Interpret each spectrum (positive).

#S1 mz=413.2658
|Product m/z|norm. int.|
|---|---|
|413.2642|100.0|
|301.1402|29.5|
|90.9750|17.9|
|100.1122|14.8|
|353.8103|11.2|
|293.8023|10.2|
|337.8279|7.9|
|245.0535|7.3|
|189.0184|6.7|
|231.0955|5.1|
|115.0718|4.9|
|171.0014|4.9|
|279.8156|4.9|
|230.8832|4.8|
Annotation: Ion formula probably C24H38NaO4+.

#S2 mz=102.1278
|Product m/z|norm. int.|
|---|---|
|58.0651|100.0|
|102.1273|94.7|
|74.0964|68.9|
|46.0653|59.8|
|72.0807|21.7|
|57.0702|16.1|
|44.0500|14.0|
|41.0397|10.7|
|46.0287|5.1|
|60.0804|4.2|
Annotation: [M+H]+ of C6H15N, probably Triethylamine, CCN(CC)CC. Confidence 0.80.
Peaks:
- 44.0500: C2H6N+ (C4H10 lost)
- 46.0653: C2H8N+ (C4H8 lost)
- 57.0702: C4H9+ (C2H7N lost)
- 58.0651: C3H8N+ (C3H8 lost)
- 60.0804: C3H10N+ (C3H6 lost)
- 72.0807: C4H10N+ (C2H6 lost)
- 74.0964: C4H12N+ (C2H4 lost)
- 102.1273: C6H16N+ precursor
Structure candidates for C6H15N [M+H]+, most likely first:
- Triethylamine, CCN(CC)CC (80%)
- not listed (20%)

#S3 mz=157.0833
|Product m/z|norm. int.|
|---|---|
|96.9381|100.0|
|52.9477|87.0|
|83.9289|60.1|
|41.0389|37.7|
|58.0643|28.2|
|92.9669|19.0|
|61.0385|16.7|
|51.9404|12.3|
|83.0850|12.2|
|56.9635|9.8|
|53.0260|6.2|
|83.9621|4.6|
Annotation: No confident formula. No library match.

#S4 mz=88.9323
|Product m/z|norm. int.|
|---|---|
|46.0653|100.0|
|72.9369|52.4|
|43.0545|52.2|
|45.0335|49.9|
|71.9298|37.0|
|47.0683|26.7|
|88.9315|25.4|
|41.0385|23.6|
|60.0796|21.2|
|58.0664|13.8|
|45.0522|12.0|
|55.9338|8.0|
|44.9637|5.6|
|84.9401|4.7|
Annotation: Reads as iron adduct ion (FeHO2+). Confidence 0.97.

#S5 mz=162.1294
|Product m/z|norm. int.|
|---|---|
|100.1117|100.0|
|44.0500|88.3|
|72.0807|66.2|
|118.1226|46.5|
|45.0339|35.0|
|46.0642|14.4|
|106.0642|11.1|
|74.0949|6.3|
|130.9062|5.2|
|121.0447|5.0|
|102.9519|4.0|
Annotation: Low-mass fragments fit 100.1117 C6H14N+, 72.0807 C4H10N+, 46.0642 C2H8N+, 44.0500 C2H6N+. No confident formula. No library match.

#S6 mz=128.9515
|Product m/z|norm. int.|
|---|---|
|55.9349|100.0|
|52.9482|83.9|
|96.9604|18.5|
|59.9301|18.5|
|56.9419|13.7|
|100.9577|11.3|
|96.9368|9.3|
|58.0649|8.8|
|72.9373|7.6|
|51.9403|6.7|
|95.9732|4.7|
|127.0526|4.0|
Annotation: Likely inorganic or metal-containing ion. Confidence 0.80.

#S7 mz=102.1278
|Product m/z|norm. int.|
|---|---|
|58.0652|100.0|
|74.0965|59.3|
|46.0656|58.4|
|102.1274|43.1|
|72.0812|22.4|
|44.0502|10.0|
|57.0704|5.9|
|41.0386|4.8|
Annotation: [M+H]+ of C6H15N, probably Triethylamine, CCN(CC)CC. Confidence 0.80.
Peaks:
- 41.0386: C3H5+ (C3H11N lost)
- 44.0502: C2H6N+ (C4H10 lost)
- 46.0656: C2H8N+ (C4H8 lost)
- 57.0704: C4H9+ (C2H7N lost)
- 58.0652: C3H8N+ (C3H8 lost)
- 72.0812: C4H10N+ (C2H6 lost)
- 74.0965: C4H12N+ (C2H4 lost)
- 102.1274: C6H16N+ precursor
Structure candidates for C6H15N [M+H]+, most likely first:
- Triethylamine, CCN(CC)CC (80%)
- not listed (20%)

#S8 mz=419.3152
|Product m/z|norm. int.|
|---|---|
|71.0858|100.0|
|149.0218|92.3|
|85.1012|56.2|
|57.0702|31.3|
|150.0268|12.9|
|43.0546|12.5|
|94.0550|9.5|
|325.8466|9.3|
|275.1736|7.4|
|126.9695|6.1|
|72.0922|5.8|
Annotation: Ion formula probably C26H43O4+. This spectrum alone may not be enough to confirm it. Confidence 0.77.
Peaks:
- 43.0546: C3H7+
- 57.0702: C4H9+
- 71.0858: C5H11+
- 85.1012: C6H13+

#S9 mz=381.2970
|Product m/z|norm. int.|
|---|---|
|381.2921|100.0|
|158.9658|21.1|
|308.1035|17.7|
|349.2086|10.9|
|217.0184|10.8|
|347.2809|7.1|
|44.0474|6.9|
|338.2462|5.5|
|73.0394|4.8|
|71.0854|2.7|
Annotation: Low-mass fragments fit 73.0394 C2H5N2O+, 71.0854 C5H11+. No confident formula. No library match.

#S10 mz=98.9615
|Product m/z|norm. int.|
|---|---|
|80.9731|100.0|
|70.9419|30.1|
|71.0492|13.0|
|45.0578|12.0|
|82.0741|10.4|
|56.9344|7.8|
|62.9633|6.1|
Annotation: Likely inorganic or metal-containing ion. Confidence 0.80.

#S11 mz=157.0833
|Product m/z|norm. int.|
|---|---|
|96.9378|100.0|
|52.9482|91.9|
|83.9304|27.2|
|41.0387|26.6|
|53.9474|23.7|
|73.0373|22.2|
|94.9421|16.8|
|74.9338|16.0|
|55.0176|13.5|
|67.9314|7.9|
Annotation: No confident formula. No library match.

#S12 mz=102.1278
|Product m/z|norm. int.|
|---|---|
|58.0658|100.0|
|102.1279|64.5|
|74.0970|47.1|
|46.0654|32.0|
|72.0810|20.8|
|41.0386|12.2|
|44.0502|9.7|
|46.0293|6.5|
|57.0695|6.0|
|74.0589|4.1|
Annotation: [M+H]+ of C6H15N, probably Triethylamine, CCN(CC)CC. Confidence 0.80.
Peaks:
- 41.0386: C3H5+ (C3H11N lost)
- 44.0502: C2H6N+ (C4H10 lost)
- 46.0654: C2H8N+ (C4H8 lost)
- 57.0695: C4H9+ (C2H7N lost)
- 58.0658: C3H8N+ (C3H8 lost)
- 72.0810: C4H10N+ (C2H6 lost)
- 74.0970: C4H12N+ (C2H4 lost)
- 102.1279: C6H16N+ precursor
Structure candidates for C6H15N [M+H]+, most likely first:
- Triethylamine, CCN(CC)CC (80%)
- not listed (20%)

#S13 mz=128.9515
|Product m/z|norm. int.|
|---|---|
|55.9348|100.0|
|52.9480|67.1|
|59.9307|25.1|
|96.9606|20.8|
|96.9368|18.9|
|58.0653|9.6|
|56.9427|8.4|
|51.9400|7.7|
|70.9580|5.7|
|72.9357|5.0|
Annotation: Likely inorganic or metal-containing ion. Confidence 0.80.

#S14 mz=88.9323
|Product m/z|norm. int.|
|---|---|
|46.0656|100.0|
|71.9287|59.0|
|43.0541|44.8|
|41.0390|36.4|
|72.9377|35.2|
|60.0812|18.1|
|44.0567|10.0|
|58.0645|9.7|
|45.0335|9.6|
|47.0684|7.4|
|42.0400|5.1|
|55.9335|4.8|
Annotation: Reads as iron adduct ion (FeHO2+). Confidence 0.97.

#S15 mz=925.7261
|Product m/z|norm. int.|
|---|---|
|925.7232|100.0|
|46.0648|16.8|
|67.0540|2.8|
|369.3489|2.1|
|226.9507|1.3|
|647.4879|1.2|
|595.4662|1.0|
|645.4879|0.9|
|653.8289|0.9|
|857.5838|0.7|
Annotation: Low-mass fragments fit 67.0540 C5H7+, 46.0648 C2H8N+. No confident formula. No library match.

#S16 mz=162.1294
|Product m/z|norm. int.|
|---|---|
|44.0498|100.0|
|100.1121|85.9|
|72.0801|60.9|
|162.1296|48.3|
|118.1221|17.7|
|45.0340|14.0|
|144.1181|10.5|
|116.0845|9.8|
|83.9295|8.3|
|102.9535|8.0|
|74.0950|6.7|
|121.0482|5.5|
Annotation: Precursor loses H2O to 144.1181. Low-mass fragments fit 100.1121 C6H14N+, 72.0801 C4H10N+, 44.0498 C2H6N+. No confident formula. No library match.

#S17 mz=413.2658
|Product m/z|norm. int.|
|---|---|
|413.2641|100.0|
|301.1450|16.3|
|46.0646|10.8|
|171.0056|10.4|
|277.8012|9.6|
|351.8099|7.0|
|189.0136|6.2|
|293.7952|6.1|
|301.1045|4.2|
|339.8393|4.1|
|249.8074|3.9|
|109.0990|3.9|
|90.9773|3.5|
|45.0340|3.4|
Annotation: The ion is C24H38NaO4+.

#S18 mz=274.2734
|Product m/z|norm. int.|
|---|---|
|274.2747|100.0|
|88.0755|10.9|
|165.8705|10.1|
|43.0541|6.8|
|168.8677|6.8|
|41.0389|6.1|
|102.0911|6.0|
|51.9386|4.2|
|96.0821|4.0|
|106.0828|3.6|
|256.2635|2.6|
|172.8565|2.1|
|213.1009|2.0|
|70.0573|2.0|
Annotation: The ion is C16H36NO2+.

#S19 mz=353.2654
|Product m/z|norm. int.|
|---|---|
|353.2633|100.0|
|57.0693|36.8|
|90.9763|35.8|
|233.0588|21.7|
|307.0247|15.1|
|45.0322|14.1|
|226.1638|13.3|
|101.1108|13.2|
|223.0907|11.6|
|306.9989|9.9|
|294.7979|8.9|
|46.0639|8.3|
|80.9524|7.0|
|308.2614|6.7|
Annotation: Low-mass fragments fit 57.0693 C4H9+. No confident formula. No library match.

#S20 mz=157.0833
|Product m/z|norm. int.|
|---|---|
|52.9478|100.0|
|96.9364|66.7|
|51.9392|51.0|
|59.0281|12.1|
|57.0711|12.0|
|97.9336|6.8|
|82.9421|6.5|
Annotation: Likely inorganic or metal-containing ion. Confidence 0.80.

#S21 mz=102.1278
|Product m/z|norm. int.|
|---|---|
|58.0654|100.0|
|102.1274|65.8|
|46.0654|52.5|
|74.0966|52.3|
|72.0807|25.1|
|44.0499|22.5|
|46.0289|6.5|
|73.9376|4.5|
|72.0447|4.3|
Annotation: [M+H]+ of C6H15N, probably Triethylamine, CCN(CC)CC. Confidence 0.80.
Peaks:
- 44.0499: C2H6N+ (C4H10 lost)
- 46.0654: C2H8N+ (C4H8 lost)
- 58.0654: C3H8N+ (C3H8 lost)
- 72.0807: C4H10N+ (C2H6 lost)
- 74.0966: C4H12N+ (C2H4 lost)
- 102.1274: C6H16N+ precursor
Structure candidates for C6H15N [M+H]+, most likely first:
- Triethylamine, CCN(CC)CC (80%)
- not listed (20%)

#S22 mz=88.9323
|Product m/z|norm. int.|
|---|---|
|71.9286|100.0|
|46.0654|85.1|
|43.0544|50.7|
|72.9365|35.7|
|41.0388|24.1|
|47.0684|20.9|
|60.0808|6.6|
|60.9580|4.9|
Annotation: Reads as iron adduct ion (FeHO2+). Confidence 0.97.

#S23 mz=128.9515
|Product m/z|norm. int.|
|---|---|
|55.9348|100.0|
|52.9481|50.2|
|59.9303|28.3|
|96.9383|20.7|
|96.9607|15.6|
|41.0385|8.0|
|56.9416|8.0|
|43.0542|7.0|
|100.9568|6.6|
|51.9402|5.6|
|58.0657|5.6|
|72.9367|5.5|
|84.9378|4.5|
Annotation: Likely inorganic or metal-containing ion. Confidence 0.80.

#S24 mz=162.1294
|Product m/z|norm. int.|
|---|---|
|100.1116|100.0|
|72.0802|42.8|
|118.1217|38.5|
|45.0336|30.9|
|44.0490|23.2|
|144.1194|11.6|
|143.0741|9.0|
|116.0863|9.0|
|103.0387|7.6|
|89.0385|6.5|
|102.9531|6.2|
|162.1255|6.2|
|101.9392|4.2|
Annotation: Precursor loses H2O to 144.1194. Low-mass fragments fit 100.1116 C6H14N+, 89.0385 C7H5+, 72.0802 C4H10N+, 44.0490 C2H6N+. No confident formula. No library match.

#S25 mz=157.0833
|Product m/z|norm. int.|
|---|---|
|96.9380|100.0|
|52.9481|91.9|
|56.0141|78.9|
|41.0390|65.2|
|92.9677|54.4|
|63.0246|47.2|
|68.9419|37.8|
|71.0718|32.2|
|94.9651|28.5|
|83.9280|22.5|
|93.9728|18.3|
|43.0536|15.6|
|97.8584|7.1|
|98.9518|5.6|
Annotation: Low-mass fragments fit 43.0536 C3H7+. No confident formula. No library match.

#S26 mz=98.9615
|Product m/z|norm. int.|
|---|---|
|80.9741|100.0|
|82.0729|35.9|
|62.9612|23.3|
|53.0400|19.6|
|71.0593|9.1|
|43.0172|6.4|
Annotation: Likely inorganic or metal-containing ion. Confidence 0.80.

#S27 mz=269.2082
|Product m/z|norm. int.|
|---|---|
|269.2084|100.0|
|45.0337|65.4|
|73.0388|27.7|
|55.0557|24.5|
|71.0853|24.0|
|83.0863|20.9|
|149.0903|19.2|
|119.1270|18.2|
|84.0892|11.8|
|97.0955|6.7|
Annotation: Low-mass fragments fit 71.0853 C5H11+, 45.0337 C2H5O+. No confident formula. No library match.

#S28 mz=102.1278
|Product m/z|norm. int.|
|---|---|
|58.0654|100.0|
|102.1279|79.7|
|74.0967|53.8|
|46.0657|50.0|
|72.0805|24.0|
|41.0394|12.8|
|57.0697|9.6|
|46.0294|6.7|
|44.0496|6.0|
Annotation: [M+H]+ of C6H15N, probably Triethylamine, CCN(CC)CC. Confidence 0.80.
Peaks:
- 41.0394: C3H5+ (C3H11N lost)
- 44.0496: C2H6N+ (C4H10 lost)
- 46.0657: C2H8N+ (C4H8 lost)
- 57.0697: C4H9+ (C2H7N lost)
- 58.0654: C3H8N+ (C3H8 lost)
- 72.0805: C4H10N+ (C2H6 lost)
- 74.0967: C4H12N+ (C2H4 lost)
- 102.1279: C6H16N+ precursor
Structure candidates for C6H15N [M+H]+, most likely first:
- Triethylamine, CCN(CC)CC (80%)
- not listed (20%)

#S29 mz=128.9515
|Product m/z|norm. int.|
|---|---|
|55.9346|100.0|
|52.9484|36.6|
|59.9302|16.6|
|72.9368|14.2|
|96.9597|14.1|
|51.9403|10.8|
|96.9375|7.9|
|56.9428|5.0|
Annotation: Likely inorganic or metal-containing ion. Confidence 0.80.

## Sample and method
Organism or sample type: Homo sapiens
Instrument: 6545 Q-TOF LC/MS
Study: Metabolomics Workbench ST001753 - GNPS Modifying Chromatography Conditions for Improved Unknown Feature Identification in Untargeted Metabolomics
Keywords: GNPS
Accession: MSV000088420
